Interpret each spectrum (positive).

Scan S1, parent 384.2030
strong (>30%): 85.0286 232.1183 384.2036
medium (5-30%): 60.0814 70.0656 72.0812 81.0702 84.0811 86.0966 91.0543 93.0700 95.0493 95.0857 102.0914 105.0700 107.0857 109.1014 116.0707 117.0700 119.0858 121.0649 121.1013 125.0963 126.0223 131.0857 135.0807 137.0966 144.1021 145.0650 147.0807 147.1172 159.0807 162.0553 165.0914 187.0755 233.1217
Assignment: Ion C19H30NO7+, likely [M+H]+ of C19H29NO7; structure open. Class: Fatty Acyls. Estimated probability 0.90. Eluted at 2.6 min.
Assigned peaks: m/z 60.0814 C3H10N+; m/z 70.0656 C4H8N+; m/z 72.0812 C4H10N+; m/z 81.0702 C6H9+; m/z 84.0811 C5H10N+; m/z 85.0286 C4H5O2+; m/z 86.0966 C5H12N+; m/z 91.0543 C7H7+; m/z 93.0700 C7H9+; m/z 95.0493 C6H7O+; m/z 95.0857 C7H11+; m/z 102.0914 C5H12NO+; m/z 105.0700 C8H9+; m/z 107.0857 C8H11+; m/z 109.1014 C8H13+; m/z 116.0707 C5H10NO2+; m/z 117.0700 C9H9+; m/z 119.0858 C9H11+; m/z 121.0649 C8H9O+; m/z 125.0963 C8H13O+; m/z 131.0857 C10H11+; m/z 135.0807 C9H11O+; m/z 137.0966 C9H13O+; m/z 144.1021 C7H14NO2+; m/z 145.0650 C10H9O+; m/z 147.0807 C10H11O+; m/z 147.1172 C11H15+; m/z 159.0807 C11H11O+; m/z 162.0553 C9H8NO2+; m/z 165.0914 C10H13O2+; m/z 187.0755 C12H11O2+; m/z 232.1183 C10H18NO5+; m/z 384.2036 C19H30NO7+ precursor

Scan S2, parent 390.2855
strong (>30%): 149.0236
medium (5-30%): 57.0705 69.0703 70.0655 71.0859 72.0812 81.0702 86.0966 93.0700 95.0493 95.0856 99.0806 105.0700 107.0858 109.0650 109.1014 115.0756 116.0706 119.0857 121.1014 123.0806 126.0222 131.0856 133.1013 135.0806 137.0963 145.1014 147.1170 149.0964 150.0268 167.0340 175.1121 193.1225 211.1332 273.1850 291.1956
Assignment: Best ion formula, uncertain: C20H40NO6+. This spectrum alone may not be enough to confirm it. Estimated probability 0.54. Eluted at 2.6 min.
Assigned peaks: m/z 57.0705 C4H9+; m/z 69.0703 C5H9+; m/z 71.0859 C5H11+; m/z 81.0702 C6H9+; m/z 93.0700 C7H9+; m/z 95.0493 C6H7O+; m/z 95.0856 C7H11+; m/z 99.0806 C6H11O+; m/z 105.0700 C8H9+; m/z 107.0858 C8H11+; m/z 109.0650 C7H9O+; m/z 109.1014 C8H13+; m/z 115.0756 C6H11O2+; m/z 119.0857 C9H11+; m/z 123.0806 C8H11O+; m/z 131.0856 C10H11+; m/z 135.0806 C9H11O+; m/z 137.0963 C9H13O+; m/z 145.1014 C11H13+; m/z 147.1170 C11H15+; m/z 149.0236 C8H5O3+; m/z 149.0964 C10H13O+; m/z 167.0340 C8H7O4+; m/z 175.1121 C12H15O+; m/z 193.1225 C12H17O2+; m/z 211.1332 C12H19O3+; m/z 273.1850 C18H25O2+; m/z 291.1956 C18H27O3+

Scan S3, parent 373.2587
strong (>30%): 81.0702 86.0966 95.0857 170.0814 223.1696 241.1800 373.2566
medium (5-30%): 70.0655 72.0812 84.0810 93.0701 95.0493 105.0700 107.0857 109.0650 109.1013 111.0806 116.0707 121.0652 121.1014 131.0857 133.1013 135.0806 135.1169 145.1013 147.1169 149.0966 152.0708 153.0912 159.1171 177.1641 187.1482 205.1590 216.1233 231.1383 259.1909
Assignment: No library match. No confident formula. By mass alone: 170.0814 C8H12NO3+, 159.1171 C12H15+, 152.0708 C8H10NO2+, 149.0966 C10H13O+, 147.1169 C11H15+, 145.1013 C11H13+, 135.0806 C9H11O+, 131.0857 C10H11+, 121.0652 C8H9O+, 116.0707 C5H10NO2+, 111.0806 C7H11O+, 109.1013 C8H13+, 109.0650 C7H9O+, 107.0857 C8H11+, 105.0700 C8H9+, 95.0857 C7H11+, 95.0493 C6H7O+, 93.0701 C7H9+, 86.0966 C5H12N+, 84.0810 C5H10N+, 81.0702 C6H9+, 72.0812 C4H10N+, 70.0655 C4H8N+. Eluted at 2.6 min.

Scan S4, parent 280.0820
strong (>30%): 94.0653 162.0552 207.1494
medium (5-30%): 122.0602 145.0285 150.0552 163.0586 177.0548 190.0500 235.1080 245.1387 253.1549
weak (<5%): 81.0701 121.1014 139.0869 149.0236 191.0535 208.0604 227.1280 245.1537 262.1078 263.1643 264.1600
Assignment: Ion C13H14NO6+, likely [M+H]+ of C13H13NO6; structure open. A better scan would help confirm this. Estimated probability 0.90. Eluted at 2.6 min.
Assigned peaks: m/z 94.0653 C6H8N+; m/z 122.0602 C7H8NO+; m/z 145.0285 C9H5O2+; m/z 150.0552 C8H8NO2+; m/z 162.0552 C9H8NO2+; m/z 177.0548 C10H9O3+; m/z 190.0500 C10H8NO3+

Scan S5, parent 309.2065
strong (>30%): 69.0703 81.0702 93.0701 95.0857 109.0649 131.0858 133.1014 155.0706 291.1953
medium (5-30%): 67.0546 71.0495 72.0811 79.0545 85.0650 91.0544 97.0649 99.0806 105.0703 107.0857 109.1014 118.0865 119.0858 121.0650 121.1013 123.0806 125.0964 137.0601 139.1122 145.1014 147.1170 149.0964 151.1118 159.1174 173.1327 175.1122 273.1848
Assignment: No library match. No confident formula. Mass differences fit H2O to 291.1953, 2 H2O to 273.1848. By mass alone: 173.1327 C13H17+, 159.1174 C12H15+, 155.0706 C8H11O3+, 151.1118 C10H15O+, 149.0964 C10H13O+, 147.1170 C11H15+, 145.1014 C11H13+, 139.1122 C9H15O+, 137.0601 C8H9O2+, 131.0858 C10H11+, 125.0964 C8H13O+, 123.0806 C8H11O+, 121.0650 C8H9O+, 119.0858 C9H11+, 118.0865 C5H12NO2+, 109.1014 C8H13+, 109.0649 C7H9O+, 107.0857 C8H11+, 105.0703 C8H9+, 99.0806 C6H11O+, 97.0649 C6H9O+, 95.0857 C7H11+, 93.0701 C7H9+, 91.0544 C7H7+, 85.0650 C5H9O+, 81.0702 C6H9+, 79.0545 C6H7+, 72.0811 C4H10N+, 71.0495 C4H7O+, 69.0703 C5H9+, 67.0546 C5H7+. Eluted at 2.6 min.

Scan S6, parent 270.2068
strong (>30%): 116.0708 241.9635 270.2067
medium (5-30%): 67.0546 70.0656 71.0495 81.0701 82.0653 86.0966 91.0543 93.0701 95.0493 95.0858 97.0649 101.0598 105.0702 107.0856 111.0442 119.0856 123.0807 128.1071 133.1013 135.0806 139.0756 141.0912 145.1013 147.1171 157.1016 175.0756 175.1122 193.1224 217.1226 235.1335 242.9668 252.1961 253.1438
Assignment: The ion is C15H28NO3+. Estimated probability 0.92. Eluted at 2.6 min.
Assigned peaks: m/z 67.0546 C5H7+; m/z 70.0656 C4H8N+; m/z 71.0495 C4H7O+; m/z 81.0701 C6H9+; m/z 82.0653 C5H8N+; m/z 86.0966 C5H12N+; m/z 91.0543 C7H7+; m/z 93.0701 C7H9+; m/z 95.0493 C6H7O+; m/z 95.0858 C7H11+; m/z 97.0649 C6H9O+; m/z 101.0598 C5H9O2+; m/z 105.0702 C8H9+; m/z 107.0856 C8H11+; m/z 111.0442 C6H7O2+; m/z 116.0708 C5H10NO2+; m/z 119.0856 C9H11+; m/z 123.0807 C8H11O+; m/z 128.1071 C7H14NO+; m/z 135.0806 C9H11O+; m/z 139.0756 C8H11O2+; m/z 141.0912 C8H13O2+; m/z 145.1013 C11H13+; m/z 147.1171 C11H15+; m/z 157.1016 C12H13+; m/z 175.1122 C12H15O+; m/z 193.1224 C12H17O2+; m/z 252.1961 C15H26NO2+; m/z 270.2067 C15H28NO3+ precursor

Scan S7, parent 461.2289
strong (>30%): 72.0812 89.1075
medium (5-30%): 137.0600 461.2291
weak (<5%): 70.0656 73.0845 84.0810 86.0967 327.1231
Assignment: Best ion formula, uncertain: C24H33N2O7+. Another ion of the same compound would help confirm this. Estimated probability 0.81. Eluted at 2.7 min.
Assigned peaks: m/z 70.0656 C4H8N+; m/z 72.0812 C4H10N+; m/z 89.1075 C4H13N2+; m/z 137.0600 C8H9O2+; m/z 461.2291 C24H33N2O7+ precursor

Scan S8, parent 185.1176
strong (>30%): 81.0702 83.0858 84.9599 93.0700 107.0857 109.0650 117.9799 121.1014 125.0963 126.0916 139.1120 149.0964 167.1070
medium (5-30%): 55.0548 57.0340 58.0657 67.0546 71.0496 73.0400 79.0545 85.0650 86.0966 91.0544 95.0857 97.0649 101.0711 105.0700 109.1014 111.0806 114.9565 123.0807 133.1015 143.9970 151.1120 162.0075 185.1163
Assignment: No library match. No confident formula. Mass differences fit H2O to 167.1070, 2 H2O to 149.0964, CH2O2 to 139.1120, C2H4O2 to 125.0963. By mass alone: 167.1070 C10H15O2+, 151.1120 C10H15O+, 139.1120 C9H15O+, 126.0916 C7H12NO+, 125.0963 C8H13O+, 123.0807 C8H11O+, 111.0806 C7H11O+, 109.1014 C8H13+, 109.0650 C7H9O+, 107.0857 C8H11+, 97.0649 C6H9O+, 95.0857 C7H11+, 93.0700 C7H9+, 85.0650 C5H9O+, 83.0858 C6H11+, 81.0702 C6H9+, 79.0545 C6H7+, 71.0496 C4H7O+, 67.0546 C5H7+, 57.0340 C3H5O+, 55.0548 C4H7+. Eluted at 2.7 min.

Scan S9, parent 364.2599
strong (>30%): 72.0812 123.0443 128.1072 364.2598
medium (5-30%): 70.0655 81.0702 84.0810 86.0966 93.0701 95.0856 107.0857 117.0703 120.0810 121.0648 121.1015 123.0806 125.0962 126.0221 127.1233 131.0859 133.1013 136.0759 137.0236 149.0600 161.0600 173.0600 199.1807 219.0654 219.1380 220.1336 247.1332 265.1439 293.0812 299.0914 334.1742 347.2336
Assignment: The ion is C20H34N3O3+. A better scan would help confirm this. Estimated probability 0.90. Eluted at 2.4 min.
Assigned peaks: m/z 70.0655 C4H8N+; m/z 72.0812 C4H10N+; m/z 81.0702 C6H9+; m/z 84.0810 C5H10N+; m/z 86.0966 C5H12N+; m/z 93.0701 C7H9+; m/z 95.0856 C7H11+; m/z 107.0857 C8H11+; m/z 117.0703 C9H9+; m/z 120.0810 C8H10N+; m/z 121.0648 C8H9O+; m/z 123.0443 C7H7O2+; m/z 123.0806 C8H11O+; m/z 125.0962 C8H13O+; m/z 127.1233 C7H15N2+; m/z 128.1072 C7H14NO+; m/z 131.0859 C10H11+; m/z 136.0759 C8H10NO+; m/z 137.0236 C7H5O3+; m/z 149.0600 C9H9O2+; m/z 161.0600 C10H9O2+; m/z 173.0600 C11H9O2+; m/z 199.1807 C11H23N2O+; m/z 219.1380 C14H19O2+; m/z 220.1336 C13H18NO2+; m/z 247.1332 C15H19O3+; m/z 347.2336 C20H31N2O3+; m/z 364.2598 C20H34N3O3+ precursor

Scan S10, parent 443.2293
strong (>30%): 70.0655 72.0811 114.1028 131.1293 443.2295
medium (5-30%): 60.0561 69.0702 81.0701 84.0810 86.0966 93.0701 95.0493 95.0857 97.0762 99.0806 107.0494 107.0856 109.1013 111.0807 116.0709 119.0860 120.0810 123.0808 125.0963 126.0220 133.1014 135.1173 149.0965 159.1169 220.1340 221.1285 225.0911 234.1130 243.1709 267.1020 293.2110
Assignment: Ion C23H31N4O5+, likely [M+H]+ of C23H30N4O5; structure open. A better scan would help confirm this. Estimated probability 0.92. Eluted at 2.8 min.
Assigned peaks: m/z 69.0702 C5H9+; m/z 70.0655 C4H8N+; m/z 72.0811 C4H10N+; m/z 81.0701 C6H9+; m/z 84.0810 C5H10N+; m/z 86.0966 C5H12N+; m/z 93.0701 C7H9+; m/z 95.0493 C6H7O+; m/z 95.0857 C7H11+; m/z 97.0762 C5H9N2+; m/z 99.0806 C6H11O+; m/z 107.0494 C7H7O+; m/z 107.0856 C8H11+; m/z 109.1013 C8H13+; m/z 111.0807 C7H11O+; m/z 114.1028 C5H12N3+; m/z 116.0709 C5H10NO2+; m/z 119.0860 C9H11+; m/z 120.0810 C8H10N+; m/z 123.0808 C8H11O+; m/z 125.0963 C8H13O+; m/z 131.1293 C5H15N4+; m/z 149.0965 C10H13O+; m/z 159.1169 C12H15+; m/z 220.1340 C13H18NO2+; m/z 221.1285 C12H17N2O2+; m/z 225.0911 C15H13O2+; m/z 234.1130 C13H16NO3+; m/z 243.1709 C12H23N2O3+; m/z 267.1020 C17H15O3+; m/z 443.2295 C23H31N4O5+ precursor

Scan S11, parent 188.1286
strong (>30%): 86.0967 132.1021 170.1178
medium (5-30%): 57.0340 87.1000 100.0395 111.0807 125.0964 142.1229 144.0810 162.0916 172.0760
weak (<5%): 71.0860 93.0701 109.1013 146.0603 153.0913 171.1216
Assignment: Ion C9H18NO3+, likely [M+H]+ of C9H17NO3; structure open. A better scan would help confirm this. Estimated probability 0.89. Eluted at 2.6 min.
Assigned peaks: m/z 57.0340 C3H5O+; m/z 71.0860 C5H11+; m/z 86.0967 C5H12N+; m/z 100.0395 C4H6NO2+; m/z 111.0807 C7H11O+; m/z 125.0964 C8H13O+; m/z 132.1021 C6H14NO2+; m/z 142.1229 C8H16NO+; m/z 170.1178 C9H16NO2+
Possible structures for C9H17NO3 [M+H]+ (probability): 4-oxo-4-(pentylamino)butanoic acid, CCCCCNC(=O)CCC(=O)O 37%; other 63%

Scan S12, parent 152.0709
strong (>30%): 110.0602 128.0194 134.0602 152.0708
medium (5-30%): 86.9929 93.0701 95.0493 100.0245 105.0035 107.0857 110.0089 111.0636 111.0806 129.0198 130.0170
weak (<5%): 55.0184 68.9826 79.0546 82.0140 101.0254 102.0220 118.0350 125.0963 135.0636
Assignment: Likely Acetaminophen, CC(=O)Nc1ccc(O)cc1 or a close isomer (C8H9NO2, [M+H]+). Class: Phenols. Estimated probability 0.85. Eluted at 2.4 min.
Assigned peaks: m/z 79.0546 C6H7+; m/z 93.0701 C7H9+; m/z 95.0493 C6H7O+; m/z 110.0602 C6H8NO+; m/z 134.0602 C8H8NO+; m/z 152.0708 C8H10NO2+ precursor
Possible structures for C8H9NO2 [M+H]+ (probability): Acetaminophen, CC(=O)Nc1ccc(O)cc1 45%; other 55%

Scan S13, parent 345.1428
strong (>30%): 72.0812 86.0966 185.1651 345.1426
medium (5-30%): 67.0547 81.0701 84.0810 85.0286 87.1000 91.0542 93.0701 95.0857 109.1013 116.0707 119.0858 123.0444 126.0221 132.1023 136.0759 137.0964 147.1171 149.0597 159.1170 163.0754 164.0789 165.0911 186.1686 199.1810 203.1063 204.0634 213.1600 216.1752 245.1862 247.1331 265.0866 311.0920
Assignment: Best ion formula, uncertain: C16H22N2NaO5+. Another ion of the same compound would help confirm this. Estimated probability 0.72. Eluted at 2.6 min.
Assigned peaks: m/z 67.0547 C5H7+; m/z 72.0812 C4H10N+; m/z 81.0701 C6H9+; m/z 84.0810 C5H10N+; m/z 85.0286 C4H5O2+; m/z 86.0966 C5H12N+; m/z 91.0542 C7H7+; m/z 93.0701 C7H9+; m/z 95.0857 C7H11+; m/z 109.1013 C8H13+; m/z 116.0707 C5H10NO2+; m/z 119.0858 C9H11+; m/z 123.0444 C7H7O2+; m/z 132.1023 C6H14NO2+; m/z 136.0759 C8H10NO+; m/z 137.0964 C9H13O+; m/z 147.1171 C11H15+; m/z 149.0597 C9H9O2+; m/z 159.1170 C12H15+; m/z 163.0754 C10H11O2+; m/z 165.0911 C10H13O2+; m/z 203.1063 C13H15O2+; m/z 204.0634 C9H11NNaO3+; m/z 247.1331 C15H19O3+; m/z 345.1426 C16H22N2NaO5+ precursor

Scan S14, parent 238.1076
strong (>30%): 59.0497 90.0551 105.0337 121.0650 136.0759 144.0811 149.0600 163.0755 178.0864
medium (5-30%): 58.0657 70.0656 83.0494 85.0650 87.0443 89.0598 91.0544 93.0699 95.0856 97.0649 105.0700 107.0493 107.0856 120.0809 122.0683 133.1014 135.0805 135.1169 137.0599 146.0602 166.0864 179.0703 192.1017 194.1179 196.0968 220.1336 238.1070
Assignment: Tentatively methyl (2S)-2-acetamido-3-(4-hydroxyphenyl)propanoate, COC(=O)C(Cc1ccc(O)cc1)NC(C)=O or a related isomer (C12H15NO4, [M+H]+). Class: Carboxylic acids and derivatives. Estimated probability 0.50. Eluted at 2.4 min.
Assigned peaks: m/z 58.0657 C3H8N+; m/z 59.0497 C3H7O+; m/z 70.0656 C4H8N+; m/z 83.0494 C5H7O+; m/z 85.0650 C5H9O+; m/z 87.0443 C4H7O2+; m/z 89.0598 C4H9O2+; m/z 90.0551 C3H8NO2+; m/z 91.0544 C7H7+; m/z 93.0699 C7H9+; m/z 95.0856 C7H11+; m/z 97.0649 C6H9O+; m/z 105.0337 C7H5O+; m/z 105.0700 C8H9+; m/z 107.0493 C7H7O+; m/z 107.0856 C8H11+; m/z 120.0809 C8H10N+; m/z 121.0650 C8H9O+; m/z 135.0805 C9H11O+; m/z 136.0759 C8H10NO+; m/z 137.0599 C8H9O2+; m/z 144.0811 C10H10N+; m/z 146.0602 C9H8NO+; m/z 149.0600 C9H9O2+; m/z 163.0755 C10H11O2+; m/z 166.0864 C9H12NO2+; m/z 178.0864 C10H12NO2+; m/z 179.0703 C10H11O3+; m/z 192.1017 C11H14NO2+; m/z 194.1179 C11H16NO2+; m/z 196.0968 C10H14NO3+; m/z 238.1070 C12H16NO4+ precursor
Possible structures for C12H15NO4 [M+H]+ (probability): methyl (2S)-2-acetamido-3-(4-hydroxyphenyl)propanoate, COC(=O)C(Cc1ccc(O)cc1)NC(C)=O 41%; 3-(4-hydroxyphenyl)-2-(propanoylamino)propanoic acid, CCC(=O)NC(Cc1ccc(O)cc1)C(=O)O 4%; other 55%

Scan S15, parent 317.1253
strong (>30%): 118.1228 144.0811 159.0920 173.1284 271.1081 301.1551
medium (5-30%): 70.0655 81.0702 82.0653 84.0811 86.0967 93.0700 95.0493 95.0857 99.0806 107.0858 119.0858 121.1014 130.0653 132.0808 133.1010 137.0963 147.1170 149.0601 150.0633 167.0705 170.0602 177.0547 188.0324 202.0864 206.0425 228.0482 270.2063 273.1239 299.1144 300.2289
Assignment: Best ion formula, uncertain: C15H17N4O4+. A better scan would help confirm this. Estimated probability 0.70. Eluted at 2.7 min.
Assigned peaks: m/z 70.0655 C4H8N+; m/z 81.0702 C6H9+; m/z 82.0653 C5H8N+; m/z 84.0811 C5H10N+; m/z 86.0967 C5H12N+; m/z 93.0700 C7H9+; m/z 95.0493 C6H7O+; m/z 95.0857 C7H11+; m/z 99.0806 C6H11O+; m/z 107.0858 C8H11+; m/z 119.0858 C9H11+; m/z 130.0653 C9H8N+; m/z 132.0808 C9H10N+; m/z 137.0963 C9H13O+; m/z 144.0811 C10H10N+; m/z 147.1170 C11H15+; m/z 149.0601 C9H9O2+; m/z 159.0920 C10H11N2+; m/z 167.0705 C9H11O3+; m/z 170.0602 C11H8NO+; m/z 177.0547 C10H9O3+; m/z 202.0864 C12H12NO2+; m/z 299.1144 C15H15N4O3+

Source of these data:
Species: Mus musculus
MS platform: Q Exactive
Preparation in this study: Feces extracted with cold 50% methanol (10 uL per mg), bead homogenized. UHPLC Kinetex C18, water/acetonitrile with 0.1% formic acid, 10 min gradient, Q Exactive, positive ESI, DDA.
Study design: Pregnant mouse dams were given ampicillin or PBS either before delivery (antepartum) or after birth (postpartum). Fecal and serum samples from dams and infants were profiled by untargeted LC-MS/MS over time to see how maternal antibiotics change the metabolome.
Sample metadata: method: C18 positive mode DDA Q Exactive; material: feces
Title: Maternal Infant Mouse Antibiotics
MassIVE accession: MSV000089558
